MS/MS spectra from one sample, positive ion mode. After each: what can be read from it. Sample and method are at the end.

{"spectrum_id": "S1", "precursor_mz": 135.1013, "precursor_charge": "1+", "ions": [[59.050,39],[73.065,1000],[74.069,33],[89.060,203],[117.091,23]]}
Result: [M+H]+ of C6H14O3, probably 2-(2-Ethoxyethoxy)ethanol, CCOCCOCCO. Likely class: Organooxygen compounds. Estimated probability 0.80. It comes off at 9.0 min.
Chance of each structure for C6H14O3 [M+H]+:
  2-(2-Ethoxyethoxy)ethanol, CCOCCOCCO, p=0.80
  not listed, p=0.20
Peaks:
  89.060 = C4H9O2+ (loss of C2H6O)
  73.065 = C4H9O+ (piece *CCOCC)

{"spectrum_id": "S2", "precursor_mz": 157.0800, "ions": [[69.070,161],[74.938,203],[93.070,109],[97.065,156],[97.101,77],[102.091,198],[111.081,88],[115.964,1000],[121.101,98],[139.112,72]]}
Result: Low-mass fragments fit 97.101 C7H13+, 93.070 C7H9+, 69.070 C5H9+. It comes off at 9.0 min.

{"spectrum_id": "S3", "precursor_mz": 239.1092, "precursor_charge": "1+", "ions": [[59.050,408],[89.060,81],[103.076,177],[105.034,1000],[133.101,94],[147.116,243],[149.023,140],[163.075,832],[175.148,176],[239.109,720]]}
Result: Best ion formula, uncertain: C13H19O2S+. Estimated probability 0.83. It comes off at 9.0 min.
Peaks:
  239.109 = C13H19O2S+ precursor
  175.148 = C13H19+ (loss of O2S)
  163.075 = C10H11O2+ (loss of C3H8S)
  147.116 = C11H15+ (loss of C2H4O2S)
  133.101 = C10H13+
  105.034 = C7H5O+
  103.076 = C5H11O2+
  59.050 = C3H7O+

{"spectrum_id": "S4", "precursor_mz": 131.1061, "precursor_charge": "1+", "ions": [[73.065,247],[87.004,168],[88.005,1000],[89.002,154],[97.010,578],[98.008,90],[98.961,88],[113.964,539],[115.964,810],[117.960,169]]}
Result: Likely formula C7H14O2 ([M+H]+, ion C7H15O2+). Much of the strong signal is not assigned to this ion. It comes off at 9.0 min.

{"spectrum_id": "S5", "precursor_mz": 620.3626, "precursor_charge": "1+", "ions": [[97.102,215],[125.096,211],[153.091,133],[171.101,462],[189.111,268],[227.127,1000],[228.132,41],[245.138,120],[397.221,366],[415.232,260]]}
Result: Best ion formula, uncertain: C30H54NO12+. It comes off at 9.1 min.
Peaks:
  415.232 = C21H35O8+
  397.221 = C21H33O7+
  245.138 = C12H21O5+
  227.127 = C12H19O4+
  189.111 = C9H17O4+
  171.101 = C9H15O3+
  153.091 = C9H13O2+
  125.096 = C8H13O+
  97.102 = C7H13+

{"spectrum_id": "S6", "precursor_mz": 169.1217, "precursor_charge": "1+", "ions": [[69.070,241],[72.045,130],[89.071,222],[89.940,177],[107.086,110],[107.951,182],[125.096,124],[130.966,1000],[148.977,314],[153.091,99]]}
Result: Ion formula C10H17O2+; adduct and structure open. This scan alone may not settle the call. Much of the strong signal is not assigned to this ion. It comes off at 9.1 min.

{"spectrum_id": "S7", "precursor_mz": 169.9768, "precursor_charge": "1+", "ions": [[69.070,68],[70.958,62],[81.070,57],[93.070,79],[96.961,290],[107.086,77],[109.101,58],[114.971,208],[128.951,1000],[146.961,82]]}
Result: Reads as iron adduct ion (FeC4H6N2O2+). Estimated probability 0.97. It comes off at 9.1 min.

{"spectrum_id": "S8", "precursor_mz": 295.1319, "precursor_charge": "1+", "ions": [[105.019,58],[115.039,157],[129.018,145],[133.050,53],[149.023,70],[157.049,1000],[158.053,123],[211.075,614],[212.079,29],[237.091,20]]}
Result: Low-mass fragments fit 115.039 C5H7O3+, 105.019 C3H5O4+. Tentative formulas, best first: C11H23N2O5S+ 0.11. It comes off at 9.0 min.

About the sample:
Listed for the study as a whole: Bacteria, Fungi
Mass spectrometer: Q Exactive Plus
This injection: material: building material coupon swab; setting: high humidity chamber (94% relative humidity)
Dataset: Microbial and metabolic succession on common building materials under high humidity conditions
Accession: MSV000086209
